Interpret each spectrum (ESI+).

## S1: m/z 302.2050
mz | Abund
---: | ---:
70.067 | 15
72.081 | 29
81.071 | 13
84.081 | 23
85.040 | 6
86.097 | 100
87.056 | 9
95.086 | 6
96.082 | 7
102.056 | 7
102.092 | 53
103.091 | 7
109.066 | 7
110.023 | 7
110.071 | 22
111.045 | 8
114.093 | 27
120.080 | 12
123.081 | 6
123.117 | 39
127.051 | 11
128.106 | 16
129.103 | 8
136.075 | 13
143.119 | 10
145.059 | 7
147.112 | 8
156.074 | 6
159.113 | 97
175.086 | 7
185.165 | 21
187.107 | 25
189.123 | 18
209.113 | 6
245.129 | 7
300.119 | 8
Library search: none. No confident formula. Low-mass fragments fit 147.112 C6H15N2O2+, 102.092 C5H12NO+, 102.056 C4H8NO2+, 95.086 C7H11+, 87.056 C3H7N2O+, 86.097 C5H12N+, 85.040 C3H5N2O+, 84.081 C5H10N+, 72.081 C4H10N+. Often a marker: 86.097 (leucine or isoleucine immonium), 84.081 (lysine or pipecolate immonium); isomers are possible. Eluted at 0.9 min.

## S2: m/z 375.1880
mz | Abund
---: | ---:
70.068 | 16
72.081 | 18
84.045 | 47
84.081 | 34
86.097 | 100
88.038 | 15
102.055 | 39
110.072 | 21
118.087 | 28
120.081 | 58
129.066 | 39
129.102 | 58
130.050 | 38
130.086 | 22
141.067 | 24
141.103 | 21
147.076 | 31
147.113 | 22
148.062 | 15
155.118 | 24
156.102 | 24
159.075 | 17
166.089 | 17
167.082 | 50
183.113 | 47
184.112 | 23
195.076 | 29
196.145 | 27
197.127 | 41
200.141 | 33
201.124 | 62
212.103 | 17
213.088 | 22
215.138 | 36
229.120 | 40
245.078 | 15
C15H27N4O7+; most likely C15H26N4O7 as [M+H]+. No structure assigned. Eluted at 0.5 min.
Fragment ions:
- 245.078: C9H13N2O6+ loss of C6H14N2O
- 215.138: C10H19N2O3+ loss of C5H8N2O4
- 213.088: C9H13N2O4+ loss of C6H14N2O3
- 212.103: C9H14N3O3+ loss of C6H13NO4
- 201.124: C9H17N2O3+ loss of C6H10N2O4
- 196.145: C10H18N3O+ loss of C5H9NO6
- 195.076: C9H11N2O3+ loss of C6H16N2O4
- 184.112: C13H14N+ loss of C2H13N3O7
- 183.113: C9H15N2O2+ loss of C6H12N2O5
- 167.082: C8H11N2O2+
- 156.102: C8H14NO2+
- 155.118: C8H15N2O+
- 148.062: C8H8N2O+•
- 147.113: C6H15N2O2+
- 147.076: C5H11N2O3+
- 141.103: C7H13N2O+
- 130.086: C6H12NO2+
- 130.050: C5H8NO3+
- 129.102: C6H13N2O+
- 129.066: C5H9N2O2+
- 120.081: C8H10N+
- 118.087: C5H12NO2+
- 110.072: C5H8N3+
- 102.055: C4H8NO2+
- 86.097: C5H12N+
- 84.081: C5H10N+
- 84.045: C4H6NO+
- 72.081: C4H10N+

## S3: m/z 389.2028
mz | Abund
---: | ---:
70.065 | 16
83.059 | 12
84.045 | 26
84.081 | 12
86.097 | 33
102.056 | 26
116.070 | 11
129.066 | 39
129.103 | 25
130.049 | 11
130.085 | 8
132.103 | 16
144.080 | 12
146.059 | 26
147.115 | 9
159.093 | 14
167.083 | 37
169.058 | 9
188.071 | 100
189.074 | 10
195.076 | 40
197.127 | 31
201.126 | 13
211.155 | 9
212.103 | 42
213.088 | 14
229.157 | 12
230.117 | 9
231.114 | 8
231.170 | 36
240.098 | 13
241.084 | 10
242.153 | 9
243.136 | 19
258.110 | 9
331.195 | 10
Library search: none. No confident formula. Low-mass fragments fit 144.080 C10H10N+, 132.103 C6H14NO2+, 130.049 C5H8NO3+, 129.103 C6H13N2O+, 129.066 C5H9N2O2+, 102.056 C4H8NO2+, 86.097 C5H12N+, 84.081 C5H10N+, 84.045 C4H6NO+, 70.065 C4H8N+. Often a marker: 86.097 (leucine or isoleucine immonium), 84.045 (glutamate or glutamine fragment), 70.065 (proline immonium); isomers are possible. Eluted at 1.0 min.

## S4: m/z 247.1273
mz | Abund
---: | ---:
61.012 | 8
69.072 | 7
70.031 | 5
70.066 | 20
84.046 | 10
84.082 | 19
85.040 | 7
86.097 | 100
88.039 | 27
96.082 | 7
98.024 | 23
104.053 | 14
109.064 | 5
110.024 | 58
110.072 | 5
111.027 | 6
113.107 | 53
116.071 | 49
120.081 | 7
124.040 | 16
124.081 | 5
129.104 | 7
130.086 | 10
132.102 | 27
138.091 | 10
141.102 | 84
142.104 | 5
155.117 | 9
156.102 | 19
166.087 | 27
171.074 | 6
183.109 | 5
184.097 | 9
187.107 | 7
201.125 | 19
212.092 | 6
[M+H]+ of C10H18N2O5; a weak lead is aspartylleucine, CC(C)CC(NC(=O)C(N)CC(=O)O)C(=O)O or something close to it. Class: Carboxylic acids and derivatives. Eluted at 0.7 min.
Possible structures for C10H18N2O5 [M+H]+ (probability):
- aspartylleucine, CC(C)CC(NC(=O)C(N)CC(=O)O)C(=O)O, p=0.61
- Asp-Ile, CCC(C)C(NC(=O)C(N)CC(=O)O)C(=O)O, p=0.08
- not listed, p=0.31
Fragment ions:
- 212.092: C10H14NO4+ loss of H2O + NH3
- 187.107: C8H15N2O3+ loss of C2H4O2
- 184.097: C9H14NO3+ loss of CH5NO2
- 166.087: C9H12NO2+ loss of CH7NO3
- 156.102: C8H14NO2+ loss of C2H5NO3
- 141.102: C7H13N2O+ loss of C3H6O4
- 138.091: C8H12NO+ loss of C2H7NO4
- 132.102: C6H14NO2+ loss of C4H5NO3
- 130.086: C6H12NO2+ loss of C4H7NO3
- 124.040: C6H6NO2+ loss of C4H13NO3
- 120.081: C8H10N+ loss of C2H9NO5
- 116.071: C5H10NO2+ loss of C5H9NO3
- 113.107: C6H13N2+ loss of C4H6O5
- 110.024: C5H4NO2+ loss of C5H15NO3
- 109.064: C7H9O+ loss of C3H10N2O4
- 98.024: C4H4NO2+ loss of C6H15NO3
- 96.082: C6H10N+ loss of C4H9NO5
- 88.039: C3H6NO2+ loss of C7H13NO3
- 86.097: C5H12N+ loss of C5H7NO5
- 85.040: C3H5N2O+ loss of C7H14O4
- 70.066: C4H8N+ loss of C6H11NO5

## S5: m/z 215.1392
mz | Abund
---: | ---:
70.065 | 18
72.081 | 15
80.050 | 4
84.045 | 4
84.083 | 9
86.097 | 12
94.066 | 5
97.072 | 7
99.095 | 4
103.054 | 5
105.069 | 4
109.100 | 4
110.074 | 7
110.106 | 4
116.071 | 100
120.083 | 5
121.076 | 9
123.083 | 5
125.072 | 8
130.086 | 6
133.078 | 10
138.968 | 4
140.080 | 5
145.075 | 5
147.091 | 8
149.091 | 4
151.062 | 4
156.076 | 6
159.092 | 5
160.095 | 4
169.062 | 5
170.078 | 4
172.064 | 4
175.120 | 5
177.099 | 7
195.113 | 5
C10H19N2O3+; most likely C10H18N2O3 as [M+H]+. No structure assigned. Class: Carboxylic acids and derivatives. Eluted at 0.6 min.
Possible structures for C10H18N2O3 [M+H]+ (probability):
- Valylproline, CC(C)C(N)C(=O)N1CCCC1C(=O)O, p=0.11
- not listed, p=0.89
Fragment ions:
- 149.091: C5H13N2O3+ loss of C5H6
- 145.075: C9H9N2+ loss of CH10O3
- 130.086: C6H12NO2+ loss of C4H7NO
- 125.072: C6H9N2O+ loss of C4H10O2
- 121.076: C7H9N2+ loss of C3H10O3
- 116.071: C5H10NO2+ loss of C5H9NO
- 103.054: C8H7+ loss of C2H12N2O3
- 94.066: C6H8N+ loss of C4H11NO3
- 86.097: C5H12N+ loss of C5H7NO3
- 72.081: C4H10N+ loss of C6H9NO3
- 70.065: C4H8N+ loss of C6H11NO3

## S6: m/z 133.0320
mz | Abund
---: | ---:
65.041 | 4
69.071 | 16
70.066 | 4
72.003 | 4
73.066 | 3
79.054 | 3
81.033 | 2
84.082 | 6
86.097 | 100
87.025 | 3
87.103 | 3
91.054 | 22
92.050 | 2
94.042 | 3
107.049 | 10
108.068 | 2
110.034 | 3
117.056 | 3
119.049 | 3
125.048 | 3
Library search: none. No confident formula. Low-mass fragments fit 69.071 C5H9+. Eluted at 0.3 min.

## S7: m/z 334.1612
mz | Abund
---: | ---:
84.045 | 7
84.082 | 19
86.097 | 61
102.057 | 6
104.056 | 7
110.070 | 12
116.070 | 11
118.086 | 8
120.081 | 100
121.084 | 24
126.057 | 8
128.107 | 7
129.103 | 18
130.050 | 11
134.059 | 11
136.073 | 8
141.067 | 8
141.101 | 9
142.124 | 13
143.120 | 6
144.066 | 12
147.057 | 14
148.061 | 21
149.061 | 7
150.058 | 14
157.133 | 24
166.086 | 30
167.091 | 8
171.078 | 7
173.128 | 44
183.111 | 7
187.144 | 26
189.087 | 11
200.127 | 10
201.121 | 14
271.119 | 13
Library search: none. Formula candidates: C13H24N3O7+ (score 0.19, explains 76%). Low-mass fragments fit 144.066 C6H10NO3+, 130.050 C5H8NO3+, 129.103 C6H13N2O+, 128.107 C7H14NO+, 120.081 C8H10N+, 118.086 C5H12NO2+, 116.070 C5H10NO2+, 86.097 C5H12N+, 84.045 C4H6NO+. Often a marker: 120.081 (phenylalanine immonium), 86.097 (leucine or isoleucine immonium); isomers are possible. Eluted at 0.5 min.

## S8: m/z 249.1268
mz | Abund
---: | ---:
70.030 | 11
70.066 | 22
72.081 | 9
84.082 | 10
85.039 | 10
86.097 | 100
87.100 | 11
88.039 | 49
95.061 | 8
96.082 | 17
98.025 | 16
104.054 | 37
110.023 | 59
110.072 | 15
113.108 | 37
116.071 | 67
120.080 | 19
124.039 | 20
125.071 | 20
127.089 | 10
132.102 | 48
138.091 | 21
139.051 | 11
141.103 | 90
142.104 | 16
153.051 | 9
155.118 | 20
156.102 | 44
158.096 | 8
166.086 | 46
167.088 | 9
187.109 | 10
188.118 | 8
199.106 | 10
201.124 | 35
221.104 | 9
Best ion formula, uncertain: C10H21N2O3S+. Class: Carboxylic acids and derivatives. Eluted at 0.6 min.
Fragment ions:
- 201.124: C9H17N2O3+ loss of CH4S
- 166.086: C9H12NO2+ loss of CH9NOS
- 156.102: C8H14NO2+ loss of C2H7NOS
- 155.118: C8H15N2O+ loss of C2H6O2S
- 141.103: C7H13N2O+ loss of C3H8O2S
- 138.091: C8H12NO+ loss of C2H9NO2S
- 132.102: C6H14NO2+ loss of C4H7NOS
- 125.071: C6H9N2O+ loss of C4H12O2S
- 124.039: C6H6NO2+ loss of C4H15NOS
- 120.080: C8H10N+ loss of C2H11NO3S
- 116.071: C5H10NO2+ loss of C5H11NOS
- 113.108: C6H13N2+ loss of C4H8O3S
- 110.023: C5H4NO2+ loss of C5H17NOS
- 104.054: C4H10NS+ loss of C6H11NO3
- 98.025: C4H4NO2+ loss of C6H17NOS
- 96.082: C6H10N+ loss of C4H11NO3S
- 95.061: C5H7N2+ loss of C5H14O3S
- 88.039: C3H6NO2+ loss of C7H15NOS
- 86.097: C5H12N+ loss of C5H9NO3S
- 85.039: C3H5N2O+ loss of C7H16O2S
- 84.082: C5H10N+ loss of C5H11NO3S
- 72.081: C4H10N+ loss of C6H11NO3S
- 70.066: C4H8N+ loss of C6H13NO3S
- 70.030: C3H4NO+ loss of C7H17NO2S

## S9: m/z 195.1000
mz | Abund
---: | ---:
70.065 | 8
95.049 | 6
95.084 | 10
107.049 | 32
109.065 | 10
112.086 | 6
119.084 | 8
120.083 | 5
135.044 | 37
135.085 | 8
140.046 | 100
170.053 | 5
Best ion formula, uncertain: C9H16NaO3+. Eluted at 0.8 min.

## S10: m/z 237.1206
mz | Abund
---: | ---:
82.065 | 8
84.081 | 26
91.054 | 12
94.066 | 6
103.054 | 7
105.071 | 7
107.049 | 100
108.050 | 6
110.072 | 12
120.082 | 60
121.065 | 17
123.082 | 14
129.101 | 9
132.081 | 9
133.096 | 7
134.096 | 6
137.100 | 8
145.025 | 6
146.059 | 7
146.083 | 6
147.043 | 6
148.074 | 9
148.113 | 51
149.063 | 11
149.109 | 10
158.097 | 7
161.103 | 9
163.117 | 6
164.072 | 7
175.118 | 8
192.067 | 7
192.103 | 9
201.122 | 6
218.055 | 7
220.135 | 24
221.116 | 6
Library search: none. No confident formula. Low-mass fragments fit 94.066 C6H8N+, 84.081 C5H10N+, 82.065 C5H8N+. Often a marker: 84.081 (lysine or pipecolate immonium); isomers are possible. Eluted at 0.7 min.

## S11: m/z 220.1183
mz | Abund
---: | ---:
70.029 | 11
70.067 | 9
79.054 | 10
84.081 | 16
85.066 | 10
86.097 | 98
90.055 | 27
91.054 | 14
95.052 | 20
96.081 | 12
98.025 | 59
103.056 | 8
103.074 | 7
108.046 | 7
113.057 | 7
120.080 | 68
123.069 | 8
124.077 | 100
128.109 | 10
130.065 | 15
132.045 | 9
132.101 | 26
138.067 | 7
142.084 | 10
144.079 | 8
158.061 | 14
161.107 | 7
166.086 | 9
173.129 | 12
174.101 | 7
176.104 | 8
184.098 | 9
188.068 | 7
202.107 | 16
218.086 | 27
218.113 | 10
Tentatively pantothenic acid, CC(C)(CO)C(O)C(=O)NCCC(=O)O (C9H17NO5, [M+H]+). Eluted at 0.6 min.
Possible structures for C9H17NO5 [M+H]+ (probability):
- pantothenic acid, CC(C)(CO)C(O)C(=O)NCCC(=O)O, p=0.61
- 3-[(3,5-dihydroxy-3-methylpentanoyl)amino]propanoic acid, CC(O)(CCO)CC(=O)NCCC(=O)O, p=0.08
- 3-[(2,4-dihydroxy-4-methylpentanoyl)amino]propanoic acid, CC(C)(O)CC(O)C(=O)NCCC(=O)O, p=0.04
- 3-[(2,5-dihydroxy-4-methylpentanoyl)amino]propanoic acid, CC(CO)CC(O)C(=O)NCCC(=O)O, p=0.04
- not listed, p=0.23
Fragment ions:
- 202.107: C9H16NO4+ loss of H2O
- 184.098: C9H14NO3+ loss of 2 H2O
- 166.086: C9H12NO2+ loss of 3 H2O
- 132.045: C8H6NO+ loss of CH12O4
- 130.065: C9H8N+ loss of H10O5
- 124.077: C7H10NO+ loss of C2H8O4
- 120.080: C8H10N+ loss of CH8O5
- 98.025: C4H4NO2+ loss of C5H14O3
- 96.081: C6H10N+ loss of C3H8O5
- 91.054: C7H7+ loss of C2H11NO5
- 90.055: C3H8NO2+ loss of C6H10O3
- 86.097: C5H12N+ loss of C4H6O5
- 85.066: C5H9O+ loss of C4H9NO4
- 84.081: C5H10N+ loss of C4H8O5
- 79.054: C6H7+ loss of C3H11NO5
- 70.029: C3H4NO+ loss of C6H14O4

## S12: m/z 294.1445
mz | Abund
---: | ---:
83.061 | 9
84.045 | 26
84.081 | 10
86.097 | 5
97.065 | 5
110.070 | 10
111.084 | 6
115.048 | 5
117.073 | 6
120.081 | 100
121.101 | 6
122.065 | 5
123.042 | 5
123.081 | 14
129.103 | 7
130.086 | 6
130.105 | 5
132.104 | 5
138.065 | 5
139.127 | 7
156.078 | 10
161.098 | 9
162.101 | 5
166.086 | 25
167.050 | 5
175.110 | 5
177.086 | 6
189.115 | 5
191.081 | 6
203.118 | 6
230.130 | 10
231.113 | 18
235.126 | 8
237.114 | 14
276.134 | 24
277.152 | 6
C14H20N3O4+; most likely C14H19N3O4 as [M+H]+. No structure assigned. Class: Carboxylic acids and derivatives. Eluted at 1.0 min.
Possible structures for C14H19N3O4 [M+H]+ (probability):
- NC(=O)C(Cc1ccccc1)NC(=O)CCC(N)C(=O)O, p=0.16
- Gln-Phe, NC(=O)CCC(N)C(=O)NC(Cc1ccccc1)C(=O)O, p=0.07
- Phenylalanyl-Gamma-glutamate, NC(CCC(=O)NC(=O)C(N)Cc1ccccc1)C(=O)O, p=0.03
- not listed, p=0.74
Fragment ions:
- 276.134: C14H18N3O3+ loss of H2O
- 231.113: C13H15N2O2+ loss of CH5NO2
- 230.130: C13H16N3O+ loss of CH2O2 + H2O
- 203.118: C12H15N2O+ loss of C2H5NO3
- 167.050: C12H7O+ loss of C2H13N3O3
- 166.086: C9H12NO2+ loss of C5H8N2O2
- 130.086: C6H12NO2+ loss of C8H8N2O2
- 129.103: C6H13N2O+ loss of C8H7NO3
- 121.101: C9H13+ loss of C5H7N3O4
- 120.081: C8H10N+ loss of C6H10N2O4
- 110.070: C5H8N3+ loss of C9H12O4
- 97.065: C6H9O+ loss of C8H11N3O3
- 86.097: C5H12N+
- 84.081: C5H10N+
- 84.045: C4H6NO+
- 83.061: C4H7N2+

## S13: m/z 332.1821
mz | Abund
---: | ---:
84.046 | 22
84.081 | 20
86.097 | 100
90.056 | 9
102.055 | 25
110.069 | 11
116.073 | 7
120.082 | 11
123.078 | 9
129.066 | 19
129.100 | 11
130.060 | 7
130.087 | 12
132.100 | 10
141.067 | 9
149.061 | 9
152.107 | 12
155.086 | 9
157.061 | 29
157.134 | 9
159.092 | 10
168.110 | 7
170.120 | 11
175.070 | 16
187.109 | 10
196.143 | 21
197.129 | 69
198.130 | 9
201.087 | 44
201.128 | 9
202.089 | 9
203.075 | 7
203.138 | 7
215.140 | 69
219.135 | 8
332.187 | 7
Best ion formula, uncertain: C14H26N3O6+. Eluted at 0.7 min.
Possible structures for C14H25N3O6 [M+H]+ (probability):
- Ile-Glu-Ala, CCC(C)C(N)C(=O)NC(CCC(=O)O)C(=O)NC(C)C(=O)O, p=0.34
- not listed, p=0.66
Fragment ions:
- 219.135: C9H19N2O4+ loss of C5H7NO2
- 215.140: C10H19N2O3+ loss of C4H7NO3
- 201.087: C8H13N2O4+ loss of C6H13NO2
- 197.129: C10H17N2O2+ loss of C4H9NO4
- 159.092: C10H11N2+ loss of C4H15NO6
- 157.134: C8H17N2O+ loss of C6H9NO5
- 157.061: C6H9N2O3+ loss of C8H17NO3
- 155.086: C12H11+ loss of C2H15N3O6
- 152.107: C9H14NO+ loss of C5H12N2O5
- 130.087: C6H12NO2+
- 130.060: C4H8N3O2+
- 129.066: C5H9N2O2+
- 102.055: C4H8NO2+
- 86.097: C5H12N+
- 84.081: C5H10N+

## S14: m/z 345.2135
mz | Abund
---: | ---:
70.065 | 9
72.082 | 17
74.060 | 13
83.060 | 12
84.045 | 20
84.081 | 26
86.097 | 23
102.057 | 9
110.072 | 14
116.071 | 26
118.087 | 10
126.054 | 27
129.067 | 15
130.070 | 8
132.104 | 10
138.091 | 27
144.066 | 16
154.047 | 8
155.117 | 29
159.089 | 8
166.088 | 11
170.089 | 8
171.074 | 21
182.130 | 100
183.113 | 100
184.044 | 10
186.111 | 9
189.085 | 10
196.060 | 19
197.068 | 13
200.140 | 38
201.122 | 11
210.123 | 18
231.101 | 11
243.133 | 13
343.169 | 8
[M+H]+ of C15H28N4O5; a weak lead is Gln-Val-Val, CC(C)C(NC(=O)C(NC(=O)C(N)CCC(N)=O)C(C)C)C(=O)O or something close to it. Eluted at 0.9 min.
Possible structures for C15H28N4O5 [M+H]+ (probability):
- Gln-Val-Val, CC(C)C(NC(=O)C(NC(=O)C(N)CCC(N)=O)C(C)C)C(=O)O, p=0.39
- not listed, p=0.61
Fragment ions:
- 243.133: C11H19N2O4+ loss of C4H10N2O
- 231.101: C12H13N3O2+•
- 210.123: C10H16N3O2+ loss of C5H13NO3
- 200.140: C9H18N3O2+ loss of C6H11NO3
- 197.068: C9H11NO4+•
- 183.113: C9H15N2O2+ loss of C6H14N2O3
- 182.130: C9H16N3O+ loss of C6H13NO4
- 144.066: C6H10NO3+
- 138.091: C8H12NO+
- 118.087: C5H12NO2+
- 116.071: C5H10NO2+
- 110.072: C5H8N3+
- 86.097: C5H12N+
- 84.081: C5H10N+
- 84.045: C4H6NO+
- 83.060: C4H7N2+
- 74.060: C3H8NO+
- 72.082: C4H10N+
- 70.065: C4H8N+

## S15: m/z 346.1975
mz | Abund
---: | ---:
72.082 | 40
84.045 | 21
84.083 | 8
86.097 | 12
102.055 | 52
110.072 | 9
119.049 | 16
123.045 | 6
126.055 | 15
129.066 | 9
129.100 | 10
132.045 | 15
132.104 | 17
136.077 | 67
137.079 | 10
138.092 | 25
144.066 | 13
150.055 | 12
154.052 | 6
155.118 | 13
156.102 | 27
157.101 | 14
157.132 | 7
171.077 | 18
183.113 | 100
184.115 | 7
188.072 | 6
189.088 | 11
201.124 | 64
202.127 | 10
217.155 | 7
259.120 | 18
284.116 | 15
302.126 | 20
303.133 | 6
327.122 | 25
C15H28N3O6+; most likely C15H27N3O6 as [M+H]+. No structure assigned. Eluted at 1.0 min.
Possible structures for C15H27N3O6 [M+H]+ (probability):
- Glu-Val-Val, CC(C)C(NC(=O)C(NC(=O)C(N)CCC(=O)O)C(C)C)C(=O)O, p=0.41
- Val-Glu-Val, CC(C)C(N)C(=O)NC(CCC(=O)O)C(=O)NC(C(=O)O)C(C)C, p=0.05
- not listed, p=0.54
Fragment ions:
- 259.120: C15H17NO3+•
- 217.155: C10H21N2O3+ loss of C5H7NO3
- 201.124: C9H17N2O3+ loss of C6H11NO3
- 189.088: C7H13N2O4+ loss of C8H15NO2
- 188.072: C11H10NO2+ loss of C4H18N2O4
- 183.113: C9H15N2O2+ loss of C6H13NO4
- 171.077: C7H11N2O3+ loss of C8H17NO3
- 157.101: C12H13+ loss of C3H15N3O6
- 156.102: C8H14NO2+ loss of C7H14N2O4
- 155.118: C8H15N2O+ loss of C7H13NO5
- 150.055: C8H8NO2+ loss of C7H20N2O4
- 144.066: C6H10NO3+
- 138.092: C8H12NO+
- 136.077: C8H10NO+
- 132.045: C8H6NO+
- 129.066: C5H9N2O2+
- 126.055: C6H8NO2+
- 119.049: C8H7O+
- 110.072: C5H8N3+
- 102.055: C4H8NO2+
- 86.097: C5H12N+
- 84.045: C4H6NO+
- 72.082: C4H10N+

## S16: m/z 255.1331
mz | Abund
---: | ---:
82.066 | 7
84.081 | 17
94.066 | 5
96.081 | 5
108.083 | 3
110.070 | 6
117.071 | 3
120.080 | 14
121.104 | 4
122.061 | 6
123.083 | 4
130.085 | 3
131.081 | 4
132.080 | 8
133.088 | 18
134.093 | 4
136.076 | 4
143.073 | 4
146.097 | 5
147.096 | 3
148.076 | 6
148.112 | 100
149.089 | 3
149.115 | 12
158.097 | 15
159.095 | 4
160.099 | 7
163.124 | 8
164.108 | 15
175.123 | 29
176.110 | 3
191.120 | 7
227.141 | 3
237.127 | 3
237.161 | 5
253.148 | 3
C12H19N2O4+; most likely C12H18N2O4 as [M+H]+. No structure assigned. Eluted at 0.8 min.
Possible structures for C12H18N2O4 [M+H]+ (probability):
- pyrraline, NC(CCCCn1c(C=O)ccc1CO)C(=O)O, p=0.30
- not listed, p=0.70
Fragment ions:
- 175.123: C11H15N2+ loss of CH4O4
- 164.108: C10H14NO+ loss of C2H5NO3
- 163.124: C10H15N2+ loss of C2H4O4
- 158.097: C11H12N+ loss of CH7NO4
- 148.112: C10H14N+ loss of C2H5NO4
- 148.076: C9H10NO+ loss of C3H9NO3
- 146.097: C10H12N+ loss of C2H7NO4
- 133.088: C9H11N+•
- 132.080: C9H10N+ loss of C3H9NO4
- 131.081: C5H11N2O2+ loss of C7H8O2
- 122.061: C7H8NO+ loss of C5H11NO3
- 120.080: C8H10N+ loss of C4H9NO4
- 96.081: C6H10N+ loss of C6H9NO4
- 94.066: C6H8N+ loss of C6H11NO4
- 84.081: C5H10N+ loss of C7H9NO4
- 82.066: C5H8N+ loss of C7H11NO4

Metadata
Source: Homo sapiens
Mass spectrometer: maXis
Sample metadata: extract: 90% ethanol, resuspended in 50% methanol; material: feces (swab extract); method: C18 RP-UHPLC, positive ESI, Bruker maXis Impact HD
Title: feeding study
Repository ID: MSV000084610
